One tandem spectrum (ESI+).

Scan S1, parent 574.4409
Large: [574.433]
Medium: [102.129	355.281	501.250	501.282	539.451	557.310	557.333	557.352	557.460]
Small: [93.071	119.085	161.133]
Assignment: Small ions: 161.133 C12H17+, 119.085 C9H11+, 102.129 C6H16N+. Retention time: 276 s.

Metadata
Organism or sample type: Homo sapiens
Method: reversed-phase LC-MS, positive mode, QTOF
Clinical group: scleroderma, high risk, normal pulmonary pressures
Material: plasma
Treatment: rest
Dataset: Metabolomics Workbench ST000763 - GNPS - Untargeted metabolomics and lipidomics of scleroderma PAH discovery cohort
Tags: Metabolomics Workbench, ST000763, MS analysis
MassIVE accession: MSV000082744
